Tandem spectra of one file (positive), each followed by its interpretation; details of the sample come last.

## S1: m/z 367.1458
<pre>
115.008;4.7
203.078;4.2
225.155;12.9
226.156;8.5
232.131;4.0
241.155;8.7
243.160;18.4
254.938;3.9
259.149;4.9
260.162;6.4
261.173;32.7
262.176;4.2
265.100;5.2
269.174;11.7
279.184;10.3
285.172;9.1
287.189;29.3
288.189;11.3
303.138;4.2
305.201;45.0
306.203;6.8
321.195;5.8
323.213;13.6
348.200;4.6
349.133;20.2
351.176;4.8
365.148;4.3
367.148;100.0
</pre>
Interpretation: Neutral losses: H2O to 349.133, SO3 to 287.189. RT = 346 s

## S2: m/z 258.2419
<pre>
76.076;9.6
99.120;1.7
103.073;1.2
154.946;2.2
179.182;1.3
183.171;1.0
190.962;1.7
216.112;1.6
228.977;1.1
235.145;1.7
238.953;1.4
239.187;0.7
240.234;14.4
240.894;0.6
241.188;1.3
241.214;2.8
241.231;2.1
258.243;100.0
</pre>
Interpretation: Composition C15H32NO2+; not identified further. This scan alone may not settle the call. Confidence 0.93. RT = 332 s.
Annotated peaks: 258.243 = C15H32NO2+ precursor; 241.214 = C15H29O2+ (loss of NH3); 240.234 = C15H30NO+ (loss of H2O); 179.182 = C13H23+ (loss of C2H9NO2); 76.076 = C3H10NO+
Chance of each structure for C15H31NO2 [M+H]+: Lauric isopropanolamide, CCCCCCCCCCCC(=O)NCC(C)O, p=0.19; N-(3-hydroxypropyl)dodecanamide, CCCCCCCCCCCC(=O)NCCCO, p=0.12; not listed, p=0.69

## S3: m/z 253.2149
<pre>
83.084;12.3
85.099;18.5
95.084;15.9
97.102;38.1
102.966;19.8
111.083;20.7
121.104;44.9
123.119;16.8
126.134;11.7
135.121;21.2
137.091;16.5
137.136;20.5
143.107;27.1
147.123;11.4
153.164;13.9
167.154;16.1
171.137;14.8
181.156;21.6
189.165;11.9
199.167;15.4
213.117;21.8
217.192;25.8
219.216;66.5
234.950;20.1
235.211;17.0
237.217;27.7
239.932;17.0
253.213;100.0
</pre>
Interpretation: Neutral losses: 2 H2O to 217.192. Low-mass fragments fit 153.164 C11H21+, 97.102 C7H13+, 85.099 C6H13+, 83.084 C6H11+. RT = 348 s

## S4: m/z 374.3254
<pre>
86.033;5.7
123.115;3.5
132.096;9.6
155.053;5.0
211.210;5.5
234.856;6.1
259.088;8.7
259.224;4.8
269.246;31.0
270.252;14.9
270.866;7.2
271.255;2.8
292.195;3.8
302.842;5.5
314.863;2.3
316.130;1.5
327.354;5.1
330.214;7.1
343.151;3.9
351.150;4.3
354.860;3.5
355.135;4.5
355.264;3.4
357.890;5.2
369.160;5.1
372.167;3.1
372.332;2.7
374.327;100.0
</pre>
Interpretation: Best ion formula, uncertain: C21H44NO4+. This scan alone may not settle the call. RT = 341 s

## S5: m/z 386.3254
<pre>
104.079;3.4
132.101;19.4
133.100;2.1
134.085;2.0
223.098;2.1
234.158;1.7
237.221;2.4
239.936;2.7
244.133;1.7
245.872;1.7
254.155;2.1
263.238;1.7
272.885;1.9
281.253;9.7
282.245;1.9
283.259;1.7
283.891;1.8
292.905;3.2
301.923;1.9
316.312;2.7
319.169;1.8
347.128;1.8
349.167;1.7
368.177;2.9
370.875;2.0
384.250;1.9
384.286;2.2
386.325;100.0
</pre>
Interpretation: Best ion formula, uncertain: C22H44NO4+. This scan alone may not settle the call. RT = 339 s

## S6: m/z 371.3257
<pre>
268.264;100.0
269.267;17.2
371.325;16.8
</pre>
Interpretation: Best ion formula, uncertain: C21H43N2O3+. Confidence 0.77. RT = 317 s.
Annotated peaks: 371.325 = C21H43N2O3+ precursor; 268.264 = C17H34NO+

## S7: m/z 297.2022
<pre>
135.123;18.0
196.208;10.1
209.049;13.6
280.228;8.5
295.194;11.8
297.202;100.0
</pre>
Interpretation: Best ion formula, uncertain: C15H30NaO4+. Another ion of the same compound would help confirm this. RT = 345 s

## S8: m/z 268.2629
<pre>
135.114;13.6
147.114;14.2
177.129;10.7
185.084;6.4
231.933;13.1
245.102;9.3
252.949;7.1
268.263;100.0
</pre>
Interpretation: Best ion formula, uncertain: C17H34NO+. Another ion of the same compound would help confirm this. RT = 316 s

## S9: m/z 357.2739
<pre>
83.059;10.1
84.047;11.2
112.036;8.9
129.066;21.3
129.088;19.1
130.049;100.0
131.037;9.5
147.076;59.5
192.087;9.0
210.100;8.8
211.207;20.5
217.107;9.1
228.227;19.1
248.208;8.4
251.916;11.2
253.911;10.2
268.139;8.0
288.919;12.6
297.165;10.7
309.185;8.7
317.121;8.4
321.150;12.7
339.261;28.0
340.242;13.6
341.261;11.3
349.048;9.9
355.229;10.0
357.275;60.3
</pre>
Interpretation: [M+H]+ of C19H36N2O4; probably Gln-C14:0, CCCCCCCCCCCCCC(=O)NC(CCC(N)=O)C(=O)O or a near isomer. Class: Carboxylic acids and derivatives. Confidence 0.75. RT = 337 s.
Annotated peaks: 357.275 = C19H37N2O4+ precursor; 339.261 = C19H35N2O3+ (loss of H2O); 211.207 = C14H27O+; 147.076 = C5H11N2O3+; 130.049 = C5H8NO3+; 129.066 = C5H9N2O2+; 83.059 = C4H7N2+
Chance of each structure for C19H36N2O4 [M+H]+: Gln-C14:0, CCCCCCCCCCCCCC(=O)NC(CCC(N)=O)C(=O)O, p=0.49; 5-amino-5-oxo-4-(tetradecanoylamino)pentanoic acid, CCCCCCCCCCCCCC(=O)NC(CCC(=O)O)C(N)=O, p=0.05; not listed, p=0.46

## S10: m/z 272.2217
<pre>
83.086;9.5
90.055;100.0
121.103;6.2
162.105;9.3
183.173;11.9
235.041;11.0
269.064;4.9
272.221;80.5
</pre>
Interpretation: Tentatively N-Dodecanoyl-N-methylglycine, CCCCCCCCCCCC(=O)N(C)CC(=O)O or a related isomer (C15H29NO3, [M+H]+). Class: Carboxylic acids and derivatives. Confidence 0.52. RT = 345 s.
Annotated peaks: 272.221 = C15H30NO3+ precursor; 183.173 = C12H23O+ (loss of C3H7NO2); 121.103 = C9H13+; 90.055 = C3H8NO2+; 83.086 = C6H11+
Chance of each structure for C15H29NO3 [M+H]+: N-Dodecanoyl-N-methylglycine, CCCCCCCCCCCC(=O)N(C)CC(=O)O, p=0.52; 2-(dodecanoylamino)propanoic acid, CCCCCCCCCCCC(=O)NC(C)C(=O)O, p=0.09; not listed, p=0.39

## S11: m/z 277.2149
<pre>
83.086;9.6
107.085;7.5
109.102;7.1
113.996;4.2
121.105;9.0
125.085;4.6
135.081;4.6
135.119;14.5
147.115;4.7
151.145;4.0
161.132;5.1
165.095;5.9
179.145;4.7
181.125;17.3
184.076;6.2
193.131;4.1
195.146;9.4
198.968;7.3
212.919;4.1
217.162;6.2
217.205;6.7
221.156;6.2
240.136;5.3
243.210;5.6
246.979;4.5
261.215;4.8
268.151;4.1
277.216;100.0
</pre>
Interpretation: Low-mass fragments fit 135.119 C10H15+, 83.086 C6H11+. RT = 354 s

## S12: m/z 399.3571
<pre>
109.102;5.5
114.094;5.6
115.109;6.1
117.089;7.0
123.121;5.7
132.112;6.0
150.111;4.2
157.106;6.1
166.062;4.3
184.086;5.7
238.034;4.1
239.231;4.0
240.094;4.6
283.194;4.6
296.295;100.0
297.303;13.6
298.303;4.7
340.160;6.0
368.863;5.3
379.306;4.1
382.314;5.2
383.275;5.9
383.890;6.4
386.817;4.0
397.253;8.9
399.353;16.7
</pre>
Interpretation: Ion C23H47N2O3+, likely [M+H]+ of C23H46N2O3; structure open. Class: Carboxylic acids and derivatives. Confidence 0.89. RT = 354 s.
Annotated peaks: 296.295 = C19H38NO+; 150.111 = C6H16NO3+; 109.102 = C8H13+
Chance of each structure for C23H46N2O3 [M+H]+: pendecamaine, CCCCCCCCCCCCCCCC(=O)NCCC[N+](C)(C)CC(=O)[O-], p=0.47; not listed, p=0.53

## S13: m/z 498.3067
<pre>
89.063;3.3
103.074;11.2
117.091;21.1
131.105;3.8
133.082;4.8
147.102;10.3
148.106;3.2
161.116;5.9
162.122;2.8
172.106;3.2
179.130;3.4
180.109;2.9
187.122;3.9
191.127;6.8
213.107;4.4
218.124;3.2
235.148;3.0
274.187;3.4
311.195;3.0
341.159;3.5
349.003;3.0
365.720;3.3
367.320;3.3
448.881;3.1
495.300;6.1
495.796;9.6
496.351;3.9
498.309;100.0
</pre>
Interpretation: Ion C21H44N3O10+, likely [M+H]+ of C21H43N3O10; structure open. This scan alone may not settle the call. Confidence 0.71. RT = 321 s.
Annotated peaks: 341.159 = C12H25N2O9+; 235.148 = C18H19+; 213.107 = C6H17N2O6+; 191.127 = C9H19O4+; 187.122 = C12H15N2+; 147.102 = C7H15O3+; 117.091 = C6H13O2+; 103.074 = C5H11O2+
Chance of each structure for C21H43N3O10 [M+H]+: COCCOCCOCCOCCOCCOCCOCCOCCOCCOCCN=[N+]=[N-], p=0.25; not listed, p=0.75

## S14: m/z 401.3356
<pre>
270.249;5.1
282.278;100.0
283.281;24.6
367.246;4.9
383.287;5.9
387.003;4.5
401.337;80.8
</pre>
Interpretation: Tentatively CCCCCCCCCCCCCCCC(=O)NCCN(CCO)CC(=O)O or a related isomer (C22H44N2O4, [M+H]+). Class: Carboxylic acids and derivatives. This scan alone may not settle the call. Confidence 0.52. RT = 345 s.
Annotated peaks: 401.337 = C22H45N2O4+ precursor; 282.278 = C18H36NO+
Chance of each structure for C22H44N2O4 [M+H]+: CCCCCCCCCCCCCCCC(=O)NCCN(CCO)CC(=O)O, p=0.52; not listed, p=0.48

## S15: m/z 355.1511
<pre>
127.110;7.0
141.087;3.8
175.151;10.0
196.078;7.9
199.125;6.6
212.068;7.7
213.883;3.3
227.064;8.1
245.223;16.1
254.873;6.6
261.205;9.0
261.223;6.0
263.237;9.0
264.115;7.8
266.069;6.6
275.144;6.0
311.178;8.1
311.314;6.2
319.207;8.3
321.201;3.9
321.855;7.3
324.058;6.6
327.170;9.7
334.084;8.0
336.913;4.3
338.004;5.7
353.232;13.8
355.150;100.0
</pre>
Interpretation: Best ion formula, uncertain: C21H23O5+. The call may need more than this one scan. RT = 349 s

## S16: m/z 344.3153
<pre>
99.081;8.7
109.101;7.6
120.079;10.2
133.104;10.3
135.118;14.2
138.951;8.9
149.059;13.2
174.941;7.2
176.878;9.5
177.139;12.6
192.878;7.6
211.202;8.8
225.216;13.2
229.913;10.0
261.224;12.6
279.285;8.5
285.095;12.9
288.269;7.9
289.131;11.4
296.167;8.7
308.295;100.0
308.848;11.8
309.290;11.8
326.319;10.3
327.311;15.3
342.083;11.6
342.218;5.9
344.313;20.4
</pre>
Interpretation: Best ion formula, uncertain: C20H42NO3+. RT = 324 s

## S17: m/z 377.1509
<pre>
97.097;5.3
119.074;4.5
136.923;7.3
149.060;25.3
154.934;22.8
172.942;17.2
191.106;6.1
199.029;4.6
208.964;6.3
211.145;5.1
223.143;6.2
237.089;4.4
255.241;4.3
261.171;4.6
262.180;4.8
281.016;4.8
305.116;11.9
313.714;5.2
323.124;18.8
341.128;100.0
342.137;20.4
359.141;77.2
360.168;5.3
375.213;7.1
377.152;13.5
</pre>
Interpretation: Best ion formula, uncertain: C22H21N2O4+. This scan alone may not settle the call. Confidence 0.72. RT = 325 s.
Annotated peaks: 377.152 = C22H21N2O4+ precursor; 359.141 = C22H19N2O3+ (loss of H2O); 341.128 = C22H17N2O2+ (loss of 2 H2O); 323.124 = C20H19O4+ (loss of C2H2N2); 305.116 = C20H17O3+ (loss of C2H4N2O); 191.106 = C12H15O2+; 149.060 = C9H9O2+
Chance of each structure for C22H20N2O4 [M+H]+: 2,5-bis(4-methylanilino)terephthalic acid, Cc1ccc(Nc2cc(C(=O)O)c(Nc3ccc(C)cc3)cc2C(=O)O)cc1, p=0.24; 2,5-bis(2-methylanilino)terephthalic acid, Cc1ccccc1Nc1cc(C(=O)O)c(Nc2ccccc2C)cc1C(=O)O, p=0.06; not listed, p=0.70

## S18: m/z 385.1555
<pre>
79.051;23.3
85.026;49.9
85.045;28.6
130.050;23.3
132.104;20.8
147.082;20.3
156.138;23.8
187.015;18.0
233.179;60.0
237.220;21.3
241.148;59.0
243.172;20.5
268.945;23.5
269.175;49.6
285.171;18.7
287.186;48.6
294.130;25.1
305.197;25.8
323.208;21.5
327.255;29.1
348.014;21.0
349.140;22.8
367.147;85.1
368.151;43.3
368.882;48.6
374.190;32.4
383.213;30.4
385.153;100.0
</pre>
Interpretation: Neutral losses: H2O to 367.147, SO3 to 305.197. Low-mass fragments fit 132.104 C6H14NO2+. RT = 351 s

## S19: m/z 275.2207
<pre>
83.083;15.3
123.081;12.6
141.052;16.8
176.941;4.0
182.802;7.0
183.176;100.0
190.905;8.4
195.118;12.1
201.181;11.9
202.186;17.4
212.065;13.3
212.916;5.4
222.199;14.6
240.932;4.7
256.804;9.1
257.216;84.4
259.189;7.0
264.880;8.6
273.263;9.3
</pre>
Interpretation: [M+H]+ of MG 12:0, C15H30O4. Much of the strong signal is not assigned to this ion. RT = 349 s

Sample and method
Species: Homo sapiens
Acquired on: maXis
Sample: extract: ethanol-water 1:1; method: C18 reverse phase, ESI positive, maXis; material: facial skin swab; clinical group: healthy
Study: Shiseido skin samples
